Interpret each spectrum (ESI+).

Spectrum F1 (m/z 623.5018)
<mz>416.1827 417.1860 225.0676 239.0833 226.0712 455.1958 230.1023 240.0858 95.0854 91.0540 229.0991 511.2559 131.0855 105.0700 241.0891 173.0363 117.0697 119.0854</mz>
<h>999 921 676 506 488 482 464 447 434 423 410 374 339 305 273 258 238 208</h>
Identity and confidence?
Composition C41H67O4+; not identified further. This scan alone may not settle the call. Retention 44.3 min.

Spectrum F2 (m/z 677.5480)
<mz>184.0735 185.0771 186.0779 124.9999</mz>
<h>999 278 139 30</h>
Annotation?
Reads as inorganic or metal-containing ion. This scan alone may not settle the call. Retention 44.6 min.

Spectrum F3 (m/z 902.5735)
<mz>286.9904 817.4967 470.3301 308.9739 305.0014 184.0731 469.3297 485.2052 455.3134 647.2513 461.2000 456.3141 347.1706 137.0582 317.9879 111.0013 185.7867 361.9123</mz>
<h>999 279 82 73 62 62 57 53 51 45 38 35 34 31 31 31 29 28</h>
<ann>"" "" "" "" "" "C5H15NO4P+" "" "" "C22H48O7P+" "" "" "" "" "" "" "" "" ""</ann>
Annotation?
Tentatively the lipid PI 38:5 (C47H81O13P, [M+NH4]+). This ion alone may not settle the call. Retention 45.4 min.

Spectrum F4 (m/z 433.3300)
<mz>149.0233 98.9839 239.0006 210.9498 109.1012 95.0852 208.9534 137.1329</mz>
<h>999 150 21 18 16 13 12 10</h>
<ann>"C8H5O3+" "" "" "" "" "" "" ""</ann>
Identity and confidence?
Ion formula probably C27H45O4+. Retention 45.4 min.
Ranked candidates for C27H44O4 [M+H]+: 2-O-decyl 1-O-nonyl benzene-1,2-dicarboxylate, CCCCCCCCCCOC(=O)c1ccccc1C(=O)OCCCCCCCCC 0.16 | something else 0.84

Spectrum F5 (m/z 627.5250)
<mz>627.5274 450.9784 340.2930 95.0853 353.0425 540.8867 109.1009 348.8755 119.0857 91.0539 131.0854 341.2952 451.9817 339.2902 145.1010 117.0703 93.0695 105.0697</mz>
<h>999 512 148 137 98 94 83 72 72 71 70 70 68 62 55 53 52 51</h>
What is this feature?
By mass alone: 145.1010 C11H13+, 131.0854 C10H11+, 119.0857 C9H11+, 117.0703 C9H9+, 109.1009 C8H13+, 105.0697 C8H9+, 95.0853 C7H11+, 93.0695 C7H9+, 91.0539 C7H7+. Formula: undetermined. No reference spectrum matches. Retention 45.8 min.

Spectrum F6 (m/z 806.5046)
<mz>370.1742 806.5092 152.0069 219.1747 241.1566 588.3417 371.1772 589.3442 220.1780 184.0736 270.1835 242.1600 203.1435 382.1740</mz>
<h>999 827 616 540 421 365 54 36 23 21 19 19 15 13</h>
<ann>"C18H25N3NaO4+" "C48H69N3NaO6+ precursor" "C3H3N3NaO3+" "C15H23O+" "C15H22NaO+" "" "" "" "" "" "" "" "" ""</ann>
Best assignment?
[M+Na]+ of C48H69N3O6; a weak lead is CC(C)Cc1cc(Cn2c(=O)n(Cc3cc(CC(C)C)c(O)c(C(C)(C)C)c3)c(=O)n(Cc3cc(CC(C)C)c(O)c(C(C)(C)C)c3)c2=O)cc(C(C)(C)C)c1O or something close to it. Class: Benzene and substituted derivatives. Retention 46.0 min.
Ranked candidates for C48H69N3O6 [M+Na]+: Irganox 3114, CC(C)(C)c1cc(Cn2c(=O)n(Cc3cc(C(C)(C)C)c(O)c(C(C)(C)C)c3)c(=O)n(Cc3cc(C(C)(C)C)c(O)c(C(C)(C)C)c3)c2=O)cc(C(C)(C)C)c1O 0.30 | CC(C)Cc1cc(Cn2c(=O)n(Cc3cc(CC(C)C)c(O)c(C(C)(C)C)c3)c(=O)n(Cc3cc(CC(C)C)c(O)c(C(C)(C)C)c3)c2=O)cc(C(C)(C)C)c1O 0.03 | something else 0.67

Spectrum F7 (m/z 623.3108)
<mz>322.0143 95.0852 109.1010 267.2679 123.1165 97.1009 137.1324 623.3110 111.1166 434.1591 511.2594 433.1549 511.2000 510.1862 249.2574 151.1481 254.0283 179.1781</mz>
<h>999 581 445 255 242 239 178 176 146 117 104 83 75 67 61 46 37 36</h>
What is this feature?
By mass alone: 137.1324 C10H17+, 123.1165 C9H15+, 111.1166 C8H15+, 109.1010 C8H13+, 97.1009 C7H13+, 95.0852 C7H11+. Formula: undetermined. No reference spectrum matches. Retention 46.2 min.

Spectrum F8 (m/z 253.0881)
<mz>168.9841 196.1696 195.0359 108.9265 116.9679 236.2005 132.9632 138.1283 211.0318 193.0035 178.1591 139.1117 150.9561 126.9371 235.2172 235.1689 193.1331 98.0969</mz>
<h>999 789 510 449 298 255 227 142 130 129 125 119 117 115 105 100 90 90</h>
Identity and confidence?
By mass alone: 139.1117 C9H15O+. Formula: undetermined. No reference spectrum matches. Retention 46.6 min.

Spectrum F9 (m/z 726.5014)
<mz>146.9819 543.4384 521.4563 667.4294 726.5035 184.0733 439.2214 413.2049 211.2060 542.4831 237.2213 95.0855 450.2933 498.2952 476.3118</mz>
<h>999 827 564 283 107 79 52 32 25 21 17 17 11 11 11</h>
<ann>"C2H5NaO4P+" "C33H60NaO4+" "" "C35H65NaO8P+" "C38H74NNaO8P+ precursor" "" "C21H37NaO6P+" "" "" "" "" "" "" "" ""</ann>
Which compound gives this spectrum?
C38H74NNaO8P+; most likely C38H74NO8P as [M+Na]+. No structure assigned. Class: Glycerophospholipids. Retention 46.9 min.

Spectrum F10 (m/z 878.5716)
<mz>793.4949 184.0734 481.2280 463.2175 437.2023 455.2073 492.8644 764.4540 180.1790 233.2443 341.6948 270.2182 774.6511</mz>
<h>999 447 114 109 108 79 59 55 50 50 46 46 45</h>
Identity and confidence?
Ion formula probably C45H85NO13P+. This ion alone may not settle the call. Retention 47.0 min.

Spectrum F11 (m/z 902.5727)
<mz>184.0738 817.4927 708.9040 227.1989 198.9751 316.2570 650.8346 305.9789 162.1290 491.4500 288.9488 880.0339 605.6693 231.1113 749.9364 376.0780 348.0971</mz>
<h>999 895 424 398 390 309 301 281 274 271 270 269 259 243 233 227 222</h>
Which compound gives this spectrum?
Ion formula probably C47H85NO13P+. Retention 47.4 min.

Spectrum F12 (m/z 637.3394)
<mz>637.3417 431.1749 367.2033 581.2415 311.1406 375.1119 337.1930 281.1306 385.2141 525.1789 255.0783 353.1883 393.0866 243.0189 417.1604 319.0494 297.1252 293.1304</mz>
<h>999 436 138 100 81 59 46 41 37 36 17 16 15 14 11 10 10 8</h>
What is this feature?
Formula candidates: C34H55O7P2+ (82% of fragment height). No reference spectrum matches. Retention 47.5 min.

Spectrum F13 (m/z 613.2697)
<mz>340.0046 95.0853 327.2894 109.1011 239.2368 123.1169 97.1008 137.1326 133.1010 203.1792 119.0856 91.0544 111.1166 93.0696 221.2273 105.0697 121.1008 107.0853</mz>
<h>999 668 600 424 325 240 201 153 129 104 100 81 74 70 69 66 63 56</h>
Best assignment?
By mass alone: 137.1326 C10H17+, 133.1010 C10H13+, 123.1169 C9H15+, 121.1008 C9H13+, 119.0856 C9H11+, 111.1166 C8H15+, 109.1011 C8H13+, 107.0853 C8H11+, 105.0697 C8H9+, 97.1008 C7H13+, 95.0853 C7H11+, 93.0696 C7H9+, 91.0544 C7H7+. Formula candidates: C27H41N4O12+ (100% of fragment height). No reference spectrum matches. Retention 47.9 min.

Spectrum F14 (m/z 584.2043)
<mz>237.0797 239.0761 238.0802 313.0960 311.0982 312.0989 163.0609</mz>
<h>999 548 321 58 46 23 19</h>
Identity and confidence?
Formula candidates: C29H34N3O8S+ (100% of fragment height). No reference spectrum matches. Retention 48.0 min.

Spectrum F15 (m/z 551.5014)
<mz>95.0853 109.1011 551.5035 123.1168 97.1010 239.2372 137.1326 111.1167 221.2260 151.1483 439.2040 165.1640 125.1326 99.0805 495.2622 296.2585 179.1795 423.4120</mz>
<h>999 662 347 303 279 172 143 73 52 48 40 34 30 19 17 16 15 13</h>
<ann>"C7H11+" "C8H13+" "C35H67O4+ precursor" "C9H15+" "C7H13+" "C16H31O+" "C10H17+" "C8H15+" "C16H29+" "C11H19+" "" "" "" "" "" "" "" ""</ann>
Annotation?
Composition C35H67O4+; not identified further. Class: Glycerolipids. Retention 48.1 min.

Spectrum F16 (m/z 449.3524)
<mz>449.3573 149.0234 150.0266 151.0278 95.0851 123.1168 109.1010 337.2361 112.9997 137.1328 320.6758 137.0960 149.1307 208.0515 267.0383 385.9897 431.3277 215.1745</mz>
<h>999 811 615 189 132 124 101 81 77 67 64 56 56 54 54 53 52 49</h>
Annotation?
By mass alone: 137.1328 C10H17+, 137.0960 C9H13O+, 123.1168 C9H15+, 109.1010 C8H13+, 95.0851 C7H11+. Formula: undetermined. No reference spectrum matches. Retention 48.2 min.

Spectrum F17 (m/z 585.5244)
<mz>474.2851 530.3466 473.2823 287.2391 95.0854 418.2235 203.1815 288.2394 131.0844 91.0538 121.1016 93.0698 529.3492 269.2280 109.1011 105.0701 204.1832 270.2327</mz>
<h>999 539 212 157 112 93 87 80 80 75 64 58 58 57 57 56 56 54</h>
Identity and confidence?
By mass alone: 121.1016 C9H13+, 109.1011 C8H13+, 105.0701 C8H9+, 95.0854 C7H11+, 93.0698 C7H9+, 91.0538 C7H7+. Formula: undetermined. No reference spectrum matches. Retention 48.3 min.

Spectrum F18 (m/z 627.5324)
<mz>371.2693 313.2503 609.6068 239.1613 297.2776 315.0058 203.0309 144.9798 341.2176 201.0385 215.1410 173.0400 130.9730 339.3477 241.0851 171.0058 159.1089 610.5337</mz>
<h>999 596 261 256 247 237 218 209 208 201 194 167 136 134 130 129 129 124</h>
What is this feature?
Composition C41H71O4+; not identified further. This scan alone may not settle the call. Retention 49.0 min.

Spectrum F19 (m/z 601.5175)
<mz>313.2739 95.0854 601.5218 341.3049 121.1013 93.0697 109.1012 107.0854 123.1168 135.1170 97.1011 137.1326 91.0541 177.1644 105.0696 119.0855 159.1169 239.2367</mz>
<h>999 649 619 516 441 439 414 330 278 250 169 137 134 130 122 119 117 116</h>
<ann>"C19H37O3+" "C7H11+" "C39H69O4+ precursor" "C21H41O3+" "C9H13+" "C7H9+" "C8H13+" "C8H11+" "C9H15+" "C10H15+" "C7H13+" "C10H17+" "C7H7+" "C13H21+" "C8H9+" "C9H11+" "C12H15+" "C16H31O+"</ann>
What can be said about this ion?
Ion formula probably C39H69O4+. Retention 49.0 min.

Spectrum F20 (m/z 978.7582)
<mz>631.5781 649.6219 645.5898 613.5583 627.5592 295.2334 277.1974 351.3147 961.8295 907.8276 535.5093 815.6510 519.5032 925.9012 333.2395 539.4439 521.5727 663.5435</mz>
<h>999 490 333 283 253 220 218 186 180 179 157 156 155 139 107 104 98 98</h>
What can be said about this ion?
Ion formula probably C57H104NO11+. This scan alone may not settle the call. Retention 49.3 min.

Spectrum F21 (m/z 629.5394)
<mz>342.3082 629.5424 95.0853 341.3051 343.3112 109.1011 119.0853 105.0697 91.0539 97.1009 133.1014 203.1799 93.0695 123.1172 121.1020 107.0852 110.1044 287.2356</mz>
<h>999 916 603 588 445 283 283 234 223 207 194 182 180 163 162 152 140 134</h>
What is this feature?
By mass alone: 133.1014 C10H13+, 123.1172 C9H15+, 119.0853 C9H11+, 109.1011 C8H13+, 107.0852 C8H11+, 105.0697 C8H9+, 97.1009 C7H13+, 95.0853 C7H11+, 93.0695 C7H9+, 91.0539 C7H7+. Often a marker: 91.0539 (benzyl or tropylium); isomers are possible. Formula: undetermined. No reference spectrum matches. Retention 50.1 min.

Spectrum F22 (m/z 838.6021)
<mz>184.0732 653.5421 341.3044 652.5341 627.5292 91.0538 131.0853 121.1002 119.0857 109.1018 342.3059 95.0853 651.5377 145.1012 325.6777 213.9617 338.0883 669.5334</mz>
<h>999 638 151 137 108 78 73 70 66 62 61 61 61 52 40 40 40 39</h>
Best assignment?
By mass alone: 145.1012 C11H13+, 131.0853 C10H11+, 119.0857 C9H11+, 109.1018 C8H13+, 95.0853 C7H11+, 91.0538 C7H7+. Formula: undetermined. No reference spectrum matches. Retention 50.3 min.

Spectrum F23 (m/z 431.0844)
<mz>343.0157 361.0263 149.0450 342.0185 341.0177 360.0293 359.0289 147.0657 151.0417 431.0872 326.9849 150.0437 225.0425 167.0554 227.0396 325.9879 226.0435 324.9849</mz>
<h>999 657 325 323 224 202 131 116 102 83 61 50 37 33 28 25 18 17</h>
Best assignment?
Reads as metal adduct ion. Retention 50.6 min.

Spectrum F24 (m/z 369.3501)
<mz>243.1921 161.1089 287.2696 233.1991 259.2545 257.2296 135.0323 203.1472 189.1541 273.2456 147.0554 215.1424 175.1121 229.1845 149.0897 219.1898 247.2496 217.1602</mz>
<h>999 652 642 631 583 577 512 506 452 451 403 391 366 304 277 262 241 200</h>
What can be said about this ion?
Composition C27H45+; not identified further. This scan alone may not settle the call. Retention 51.7 min.

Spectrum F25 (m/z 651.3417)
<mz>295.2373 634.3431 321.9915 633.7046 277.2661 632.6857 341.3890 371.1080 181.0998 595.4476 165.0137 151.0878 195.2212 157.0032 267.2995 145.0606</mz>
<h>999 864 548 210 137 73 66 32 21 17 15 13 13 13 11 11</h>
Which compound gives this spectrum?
Formula candidates: C30H56N2O9PS+ (77% of fragment height). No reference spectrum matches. Retention 51.7 min.

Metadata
Organism: Homo sapiens
Acquired on: LTQ Orbitrap Velos
Preparation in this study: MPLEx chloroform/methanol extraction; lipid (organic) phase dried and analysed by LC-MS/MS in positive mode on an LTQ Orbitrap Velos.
This injection: treatment: icMERS-CoV infection; time: 3 hours; material: Calu-3 2B4 cells; method: lipidomics, positive mode
Study: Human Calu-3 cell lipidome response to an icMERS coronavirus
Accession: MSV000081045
